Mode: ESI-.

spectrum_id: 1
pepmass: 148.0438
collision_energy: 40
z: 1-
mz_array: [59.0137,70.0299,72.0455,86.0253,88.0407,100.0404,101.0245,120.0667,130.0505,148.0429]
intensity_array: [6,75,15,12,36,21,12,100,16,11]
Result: Fragments: 100.0404 C4H6NO2-, 88.0407 C3H6NO2-, 72.0455 C3H6NO-, 70.0299 C3H4NO-. Ion formula C5H10NO2S-; adduct and structure open. Class: Carboxylic acids and derivatives. (p = 0.94). Observed at 341 s.

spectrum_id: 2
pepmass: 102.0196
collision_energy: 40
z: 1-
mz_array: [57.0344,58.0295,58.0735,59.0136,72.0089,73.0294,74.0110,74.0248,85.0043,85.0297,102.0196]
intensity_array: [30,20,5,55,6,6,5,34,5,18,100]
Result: Peaks explained: 74.0248 C2H4NO2-, 72.0089 C2H2NO2-, 59.0136 C2H3O2-, 58.0295 C2H4NO-. [M-H]- of C3H5NO3; best candidate, uncertain: N-formylglycine, O=CNCC(=O)O. Class: Carboxylic acids and derivatives. (p = 0.70). Observed at 196 s.
Ranked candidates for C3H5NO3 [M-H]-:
- N-formylglycine, O=CNCC(=O)O, p=70%
- not listed, p=30%

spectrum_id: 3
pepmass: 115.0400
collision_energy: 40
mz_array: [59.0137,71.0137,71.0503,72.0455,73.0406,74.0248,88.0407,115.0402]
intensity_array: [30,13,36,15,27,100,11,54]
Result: Assigned ions: 71.0503 C4H7O-, 71.0137 C3H3O2-, 59.0137 C2H3O2-. C5H7O3-; most likely C5H8O3 as [M-H]-. No structure assigned. Observed at 296 s.

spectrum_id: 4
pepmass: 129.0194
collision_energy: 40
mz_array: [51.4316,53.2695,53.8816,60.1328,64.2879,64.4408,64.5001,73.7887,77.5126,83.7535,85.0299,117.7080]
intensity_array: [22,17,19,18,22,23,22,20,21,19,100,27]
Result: Ion formula C5H5O4-; adduct and structure open. A better scan would help confirm this. The spectrum may be mixed. Observed at 284 s.

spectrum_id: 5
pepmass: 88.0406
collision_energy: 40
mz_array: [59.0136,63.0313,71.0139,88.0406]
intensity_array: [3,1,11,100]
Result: C3H6NO2-; most likely C3H7NO2 as [M-H]-. No structure assigned. (p = 0.70). Observed at 284 s.
Ranked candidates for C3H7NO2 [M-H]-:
- Alanine, CC(N)C(=O)O, p=6%
- beta-Alanine, NCCC(=O)O, p=4%
- 3-amino-2-hydroxypropanal, NCC(O)C=O (in silico), p=3%
- not listed, p=87%

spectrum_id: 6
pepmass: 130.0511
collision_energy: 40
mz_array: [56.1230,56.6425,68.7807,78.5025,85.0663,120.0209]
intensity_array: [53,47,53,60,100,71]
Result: Best ion formula, uncertain: C5H8NO3-. A better scan would help confirm this. The spectrum may be mixed. Observed at 390 s.

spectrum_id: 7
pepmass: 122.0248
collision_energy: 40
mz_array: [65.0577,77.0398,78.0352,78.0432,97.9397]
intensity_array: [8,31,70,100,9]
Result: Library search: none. No confident formula. Precursor loses CO2 to 78.0352. Low-mass fragments fit 78.0352 C5H4N-. The spectrum may be mixed. Observed at 304 s.

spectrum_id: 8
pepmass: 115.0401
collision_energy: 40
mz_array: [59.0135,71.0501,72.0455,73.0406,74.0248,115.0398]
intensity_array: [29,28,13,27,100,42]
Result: Fragments: 71.0501 C4H7O-, 59.0135 C2H3O2-. C5H7O3-; most likely C5H8O3 as [M-H]-. No structure assigned. Observed at 368 s.

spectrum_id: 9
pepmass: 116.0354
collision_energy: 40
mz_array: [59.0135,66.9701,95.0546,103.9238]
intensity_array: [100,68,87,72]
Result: Best ion formula, uncertain: C4H6NO3-. The spectrum may be mixed. Observed at 358 s.

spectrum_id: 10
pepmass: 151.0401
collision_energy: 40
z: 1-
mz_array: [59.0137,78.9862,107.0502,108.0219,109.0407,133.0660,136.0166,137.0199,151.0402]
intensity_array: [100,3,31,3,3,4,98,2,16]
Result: Peaks explained: 107.0502 C7H7O-, 59.0137 C2H3O2-. [M-H]- of C8H8O3; a weak lead is Vanillin, COc1cc(C=O)ccc1O or something close to it. (p = 0.52) The spectrum may be mixed. Observed at 203 s.
Ranked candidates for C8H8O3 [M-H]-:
- Vanillin, COc1cc(C=O)ccc1O, p=17%
- 3,4-Methylenedioxyanisole, COc1ccc2c(c1)OCO2, p=10%
- 2-Hydroxy-5-methoxybenzaldehyde, COc1ccc(O)c(C=O)c1, p=9%
- Ortho-Vanillin, COc1cccc(C=O)c1O, p=7%
- not listed, p=57%

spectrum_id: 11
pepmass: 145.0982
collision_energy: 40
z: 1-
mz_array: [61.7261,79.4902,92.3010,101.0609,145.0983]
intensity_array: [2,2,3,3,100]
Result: Ion formula C6H13N2O2-; adduct and structure open. A better scan would help confirm this. Observed at 178 s.

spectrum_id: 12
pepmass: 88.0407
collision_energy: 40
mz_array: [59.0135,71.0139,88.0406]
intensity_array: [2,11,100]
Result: Peaks explained: 71.0139 C3H3O2-, 59.0135 C2H3O2-. [M-H]- of C3H7NO2; a weak lead is Alanine, CC(N)C(=O)O or something close to it. Class: Carboxylic acids and derivatives. (p = 0.53). Observed at 168 s.
Ranked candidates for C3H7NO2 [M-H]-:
- Alanine, CC(N)C(=O)O, p=41%
- beta-Alanine, NCCC(=O)O, p=6%
- not listed, p=53%

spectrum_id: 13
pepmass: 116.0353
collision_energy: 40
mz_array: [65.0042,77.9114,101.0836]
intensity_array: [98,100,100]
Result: Ion formula C4H6NO3-; adduct and structure open. A better scan would help confirm this. The spectrum may be mixed. Observed at 264 s.

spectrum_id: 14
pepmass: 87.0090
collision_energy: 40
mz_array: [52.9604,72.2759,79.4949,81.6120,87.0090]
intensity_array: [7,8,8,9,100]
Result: Best ion formula, uncertain: C3H3O3-. A better scan would help confirm this. Observed at 311 s.

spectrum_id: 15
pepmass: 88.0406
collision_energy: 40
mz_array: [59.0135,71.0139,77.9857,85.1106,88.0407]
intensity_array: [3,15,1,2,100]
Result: Peaks explained: 71.0139 C3H3O2-, 59.0135 C2H3O2-. C3H6NO2-; most likely C3H7NO2 as [M-H]-. No structure assigned. (p = 0.87). Observed at 97 s.
Ranked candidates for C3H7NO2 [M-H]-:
- beta-Alanine, NCCC(=O)O, p=48%
- not listed, p=52%

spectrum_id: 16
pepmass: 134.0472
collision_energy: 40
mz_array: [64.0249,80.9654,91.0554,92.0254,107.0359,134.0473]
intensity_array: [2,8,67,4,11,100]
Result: Fragments: 107.0359 C4H3N4-, 92.0254 C4H2N3-. Ion formula C5H4N5-; adduct and structure open. Observed at 239 s.

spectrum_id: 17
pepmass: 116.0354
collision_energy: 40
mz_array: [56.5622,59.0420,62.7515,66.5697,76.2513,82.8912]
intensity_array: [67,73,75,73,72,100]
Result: Ion formula C4H6NO3-; adduct and structure open. A better scan would help confirm this. The spectrum may be mixed. Observed at 138 s.

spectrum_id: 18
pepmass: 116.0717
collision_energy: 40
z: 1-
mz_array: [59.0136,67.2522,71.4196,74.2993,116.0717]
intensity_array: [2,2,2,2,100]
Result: Ion formula C5H10NO2-; adduct and structure open. A better scan would help confirm this. Observed at 363 s.

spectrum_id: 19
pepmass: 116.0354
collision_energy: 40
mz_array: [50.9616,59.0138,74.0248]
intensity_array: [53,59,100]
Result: Fragment formulas: 74.0248 C2H4NO2-, 59.0138 C2H3O2-. C4H6NO3-; most likely C4H7NO3 as [M-H]-. No structure assigned. (p = 0.74) The spectrum may be mixed. Observed at 381 s.

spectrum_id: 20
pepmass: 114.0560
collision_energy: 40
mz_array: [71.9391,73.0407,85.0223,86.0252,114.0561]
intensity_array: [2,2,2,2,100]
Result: C5H8NO2-; most likely C5H9NO2 as [M-H]-. No structure assigned. Observed at 169 s.

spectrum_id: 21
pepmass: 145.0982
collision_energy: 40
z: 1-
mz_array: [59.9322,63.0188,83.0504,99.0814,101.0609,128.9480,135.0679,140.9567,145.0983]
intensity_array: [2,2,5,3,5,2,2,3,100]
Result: Assigned ions: 101.0609 C5H9O2-, 83.0504 C5H7O-. Ion formula C6H13N2O2-; adduct and structure open. Observed at 364 s.

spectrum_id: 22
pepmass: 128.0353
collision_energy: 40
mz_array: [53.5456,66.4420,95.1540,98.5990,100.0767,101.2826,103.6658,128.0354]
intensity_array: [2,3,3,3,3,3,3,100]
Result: Ion formula C5H6NO3-; adduct and structure open. A better scan would help confirm this. Observed at 316 s.

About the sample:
Organism: Mus musculus
Instrument: Thermo Q Exactive Orbitrap
Preparation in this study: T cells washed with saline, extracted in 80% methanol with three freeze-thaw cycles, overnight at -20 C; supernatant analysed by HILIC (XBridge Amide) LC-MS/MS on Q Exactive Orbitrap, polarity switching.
Extract: 80% methanol
Material: T cells
Sample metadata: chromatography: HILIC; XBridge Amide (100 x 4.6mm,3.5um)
